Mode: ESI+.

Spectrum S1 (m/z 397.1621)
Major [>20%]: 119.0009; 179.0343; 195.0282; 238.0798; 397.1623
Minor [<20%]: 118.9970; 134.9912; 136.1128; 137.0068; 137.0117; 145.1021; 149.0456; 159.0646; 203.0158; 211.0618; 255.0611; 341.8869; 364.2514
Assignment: No confident formula. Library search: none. RT 17.8 min. Energy setting: 15.

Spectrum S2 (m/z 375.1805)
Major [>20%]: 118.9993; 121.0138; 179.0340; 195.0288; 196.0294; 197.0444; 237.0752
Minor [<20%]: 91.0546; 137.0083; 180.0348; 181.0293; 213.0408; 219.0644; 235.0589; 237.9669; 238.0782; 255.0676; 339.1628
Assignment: Tentative formulas, best first: C22H23N4O2+ (90% of fragment height). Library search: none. RT 16.3 min. Energy setting: 15.

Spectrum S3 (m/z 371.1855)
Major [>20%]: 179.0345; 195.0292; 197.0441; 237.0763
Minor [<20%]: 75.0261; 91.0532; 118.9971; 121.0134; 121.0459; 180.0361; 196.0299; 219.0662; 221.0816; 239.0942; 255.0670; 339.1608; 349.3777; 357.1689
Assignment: Losses from the precursor: CH4O to 339.1608. Tentative formulas, best first: C19H31O5S+ (89% of fragment height). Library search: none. RT 17.1 min. Energy setting: 15.

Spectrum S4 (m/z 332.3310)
Major [>20%]: 91.0543 [C7H7+]; 240.2688 [C16H34N+ loss of C7H8]; 332.3315 [precursor]
Minor [<20%]: 63.0227 [C5H3+]; 92.0544; 175.8187; 194.9609; 232.0240; 241.2730; 258.9038; 263.1672; 272.9373; 274.1557; 277.7354; 320.7545; 323.8571
Assignment: [M]+ of C23H42N: Benzyl-dimethyl-tetradecylammonium, CCCCCCCCCCCCCC[N+](C)(C)Cc1ccccc1, or an isomer much like it. Likely class: Benzene and substituted derivatives. This scan alone may not settle the call. Confidence 0.93. RT 17.8 min. Energy setting: 15.
Ranked candidates: 0.39 Benzyl-dimethyl-tetradecylammonium, CCCCCCCCCCCCCC[N+](C)(C)Cc1ccccc1 as [M]+ | 0.05 N-benzylhexadecan-1-amine, CCCCCCCCCCCCCCCCNCc1ccccc1 as [M+H]+ | 0.05 N-benzyl-14-methylpentadecan-1-amine, CC(C)CCCCCCCCCCCCCNCc1ccccc1 as [M+H]+ | 0.51 not listed

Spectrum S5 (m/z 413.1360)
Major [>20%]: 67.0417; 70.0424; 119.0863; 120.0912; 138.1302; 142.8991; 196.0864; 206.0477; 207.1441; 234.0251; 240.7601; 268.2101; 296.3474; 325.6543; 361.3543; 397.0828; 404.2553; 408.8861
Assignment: No confident formula. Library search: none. RT 16.7 min. Energy setting: 15.

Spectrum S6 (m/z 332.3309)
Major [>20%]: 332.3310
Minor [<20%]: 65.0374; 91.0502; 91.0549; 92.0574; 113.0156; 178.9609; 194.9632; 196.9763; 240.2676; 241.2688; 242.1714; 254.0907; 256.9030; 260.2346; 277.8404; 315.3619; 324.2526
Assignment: Likely Benzyl-dimethyl-tetradecylammonium, CCCCCCCCCCCCCC[N+](C)(C)Cc1ccccc1 or a close isomer (C23H42N, [M]+). RT 17.0 min. Energy setting: 15.

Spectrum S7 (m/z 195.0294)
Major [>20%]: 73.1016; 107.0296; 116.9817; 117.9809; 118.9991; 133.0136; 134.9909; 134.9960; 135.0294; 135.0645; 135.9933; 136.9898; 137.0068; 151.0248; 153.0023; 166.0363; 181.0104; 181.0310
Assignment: Losses from the precursor: C6H6 to 116.9817. No confident formula. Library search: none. RT 17.7 min. Energy setting: 15.

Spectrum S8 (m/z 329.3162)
Major [>20%]: 268.2635 [C17H34NO+ loss of C2H7NO]
Minor [<20%]: 91.0544 [C7H7+]; 182.1088; 240.2700 [C16H34N+ loss of C3H7NO2]; 269.2659; 298.3712
Assignment: [M+H]+ of C19H40N2O2; a weak lead is N,N-dimethyl-3-(tetradecanoylamino)propan-1-amine oxide, CCCCCCCCCCCCCC(=O)NCCC[N+](C)(C)[O-] or something close to it. Confidence 0.68. RT 17.6 min. Energy setting: 15.
Ranked candidates for C19H40N2O2 [M+H]+: 0.68 N,N-dimethyl-3-(tetradecanoylamino)propan-1-amine oxide, CCCCCCCCCCCCCC(=O)NCCC[N+](C)(C)[O-] | 0.32 not listed

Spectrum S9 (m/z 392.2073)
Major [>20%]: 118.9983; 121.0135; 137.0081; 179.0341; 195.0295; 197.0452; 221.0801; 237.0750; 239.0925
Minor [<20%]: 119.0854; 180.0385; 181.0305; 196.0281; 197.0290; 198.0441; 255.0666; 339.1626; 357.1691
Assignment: Losses from the precursor: H2O + NH3 to 357.1691. Tentative formulas, best first: C21H30NO6+ (87% of fragment height). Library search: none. RT 17.7 min. Energy setting: 15.

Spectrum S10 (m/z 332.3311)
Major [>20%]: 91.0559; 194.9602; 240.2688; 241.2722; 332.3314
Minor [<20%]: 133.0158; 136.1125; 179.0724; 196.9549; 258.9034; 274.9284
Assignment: Ion formula probably C23H42N+. This scan alone may not settle the call. RT 16.5 min. Energy setting: 15.

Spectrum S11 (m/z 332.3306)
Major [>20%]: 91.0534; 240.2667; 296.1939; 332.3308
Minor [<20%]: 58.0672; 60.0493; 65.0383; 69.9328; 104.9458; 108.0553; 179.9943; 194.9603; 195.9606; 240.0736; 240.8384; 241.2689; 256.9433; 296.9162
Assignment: The ion is C23H42N+. RT 17.5 min. Energy setting: 15.

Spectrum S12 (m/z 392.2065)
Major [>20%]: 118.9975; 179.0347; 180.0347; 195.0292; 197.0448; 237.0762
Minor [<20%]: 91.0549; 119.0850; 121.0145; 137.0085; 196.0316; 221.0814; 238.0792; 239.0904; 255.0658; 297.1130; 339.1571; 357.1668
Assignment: Tentative formulas, best first: C21H30NO6+ (84% of fragment height). Assuming C21H30NO6+: fragment formulas: 357.1668 C21H25O5+, 339.1571 C21H23O4+, 297.1130 C18H17O4+, 239.0904 C12H15O5+, 237.0762 C12H13O5+, 221.0814 C12H13O4+, 197.0448 C9H9O5+, 195.0292 C9H7O5+, 179.0347 C9H7O4+, 137.0085 C3H5O6+, 119.0850 C9H11+, 118.9975 C3H3O5+, 91.0549 C7H7+. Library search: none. RT 17.4 min. Energy setting: 15.

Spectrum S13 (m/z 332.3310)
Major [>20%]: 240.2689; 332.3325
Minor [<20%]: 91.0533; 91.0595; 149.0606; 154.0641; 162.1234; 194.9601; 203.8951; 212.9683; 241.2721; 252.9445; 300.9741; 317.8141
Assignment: [M]+ of C23H42N: Benzyl-dimethyl-tetradecylammonium, CCCCCCCCCCCCCC[N+](C)(C)Cc1ccccc1, or an isomer much like it. RT 17.9 min. Energy setting: 15.

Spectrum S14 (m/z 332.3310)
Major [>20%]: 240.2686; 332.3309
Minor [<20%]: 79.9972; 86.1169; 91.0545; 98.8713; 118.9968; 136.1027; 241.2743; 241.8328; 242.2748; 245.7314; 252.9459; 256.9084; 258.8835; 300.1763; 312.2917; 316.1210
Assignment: [M]+ of C23H42N: Benzyl-dimethyl-tetradecylammonium, CCCCCCCCCCCCCC[N+](C)(C)Cc1ccccc1, or an isomer much like it. RT 17.2 min. Energy setting: 15.

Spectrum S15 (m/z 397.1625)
Major [>20%]: 179.0343 [C9H7O4+]; 180.0326; 182.0349; 195.0292 [C9H7O5+]; 213.0399 [C9H9O6+]; 235.0662; 397.1644 [precursor]
Minor [<20%]: 77.9161; 121.0133 [C3H5O5+]; 165.0529 [C9H9O3+]; 180.1807; 196.0293; 199.0401 [C12H7O3+]; 254.7570; 255.0707; 353.8742; 363.1786; 378.0494
Assignment: Ion formula probably C23H25O6+. Confidence 0.54. RT 17.5 min. Energy setting: 15.

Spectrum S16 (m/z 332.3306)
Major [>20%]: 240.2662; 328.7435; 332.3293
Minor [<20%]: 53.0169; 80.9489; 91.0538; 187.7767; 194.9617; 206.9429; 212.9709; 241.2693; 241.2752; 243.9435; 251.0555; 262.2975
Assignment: [M]+ of C23H42N: Benzyl-dimethyl-tetradecylammonium, CCCCCCCCCCCCCC[N+](C)(C)Cc1ccccc1, or an isomer much like it. RT 17.5 min. Energy setting: 15.

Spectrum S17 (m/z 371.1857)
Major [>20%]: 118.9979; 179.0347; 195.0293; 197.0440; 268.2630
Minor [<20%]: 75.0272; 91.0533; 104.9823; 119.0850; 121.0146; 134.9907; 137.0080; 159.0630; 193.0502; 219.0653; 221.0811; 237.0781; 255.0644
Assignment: Tentative formulas, best first: C19H31O5S+ (82% of fragment height). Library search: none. RT 17.4 min. Energy setting: 15.

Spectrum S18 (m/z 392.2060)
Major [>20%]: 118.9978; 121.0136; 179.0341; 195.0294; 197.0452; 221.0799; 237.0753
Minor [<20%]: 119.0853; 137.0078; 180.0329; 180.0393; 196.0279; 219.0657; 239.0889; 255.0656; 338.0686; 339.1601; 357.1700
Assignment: Tentative formulas, best first: C21H30NO6+ (85% of fragment height). Assuming C21H30NO6+: fragments: 357.1700 C21H25O5+, 339.1601 C21H23O4+, 239.0889 C12H15O5+, 237.0753 C12H13O5+, 221.0799 C12H13O4+, 219.0657 C12H11O4+, 197.0452 C9H9O5+, 195.0294 C9H7O5+, 179.0341 C9H7O4+, 137.0078 C3H5O6+, 121.0136 C3H5O5+, 119.0853 C9H11+, 118.9978 C3H3O5+. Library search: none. RT 17.0 min. Energy setting: 15.

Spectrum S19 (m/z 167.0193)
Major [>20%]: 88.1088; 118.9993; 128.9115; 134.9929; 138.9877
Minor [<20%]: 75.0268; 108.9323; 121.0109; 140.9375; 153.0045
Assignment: Losses from the precursor: C2H4 to 138.9877, CH4O to 134.9929. No confident formula. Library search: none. RT 17.7 min. Energy setting: 15.

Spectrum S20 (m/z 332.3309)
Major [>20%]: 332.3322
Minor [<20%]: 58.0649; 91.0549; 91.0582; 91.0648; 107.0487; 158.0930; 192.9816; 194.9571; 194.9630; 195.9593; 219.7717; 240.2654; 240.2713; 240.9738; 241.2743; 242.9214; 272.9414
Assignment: [M]+ of C23H42N; a weak lead is Benzyl-dimethyl-tetradecylammonium, CCCCCCCCCCCCCC[N+](C)(C)Cc1ccccc1 or something close to it. RT 17.0 min. Energy setting: 15.

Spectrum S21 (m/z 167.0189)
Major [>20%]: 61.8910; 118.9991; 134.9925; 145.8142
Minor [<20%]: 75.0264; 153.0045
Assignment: Reads as magnesium adduct ion (MgC3H10NO3Cl+). Confidence 0.57. RT 17.9 min. Energy setting: 15.

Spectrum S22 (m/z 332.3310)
Major [>20%]: 240.2696 [C16H34N+ loss of C7H8]; 240.2742; 332.3350
Minor [<20%]: 91.0535 [C7H7+]; 138.1298
Assignment: [M]+ of C23H42N; a weak lead is Benzyl-dimethyl-tetradecylammonium, CCCCCCCCCCCCCC[N+](C)(C)Cc1ccccc1 or something close to it. Likely class: Benzene and substituted derivatives. Confidence 0.64. RT 17.2 min. Energy setting: 15.
Ranked candidates: 0.32 Benzyl-dimethyl-tetradecylammonium, CCCCCCCCCCCCCC[N+](C)(C)Cc1ccccc1 as [M]+ | 0.05 N-benzylhexadecan-1-amine, CCCCCCCCCCCCCCCCNCc1ccccc1 as [M+H]+ | 0.63 not listed

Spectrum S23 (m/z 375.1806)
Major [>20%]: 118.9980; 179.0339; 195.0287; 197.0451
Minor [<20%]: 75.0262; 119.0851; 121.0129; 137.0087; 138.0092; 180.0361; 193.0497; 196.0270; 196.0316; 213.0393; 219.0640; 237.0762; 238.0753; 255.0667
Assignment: Tentative formulas, best first: C22H23N4O2+ (90% of fragment height). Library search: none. RT 18.0 min. Energy setting: 15.

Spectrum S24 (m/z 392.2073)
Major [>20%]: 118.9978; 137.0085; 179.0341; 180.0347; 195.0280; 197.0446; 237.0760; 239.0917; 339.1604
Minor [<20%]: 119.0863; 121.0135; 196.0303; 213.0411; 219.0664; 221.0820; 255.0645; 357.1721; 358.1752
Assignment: Losses from the precursor: H2O + NH3 to 357.1721. Tentative formulas, best first: C21H30NO6+ (84% of fragment height). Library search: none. RT 17.7 min. Energy setting: 15.

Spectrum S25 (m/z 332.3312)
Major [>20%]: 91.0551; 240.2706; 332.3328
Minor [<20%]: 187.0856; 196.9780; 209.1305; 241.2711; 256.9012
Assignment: The ion is C23H42N+. This scan alone may not settle the call. RT 17.7 min. Energy setting: 15.

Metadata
MS platform: Waters SYNAPT G2-S
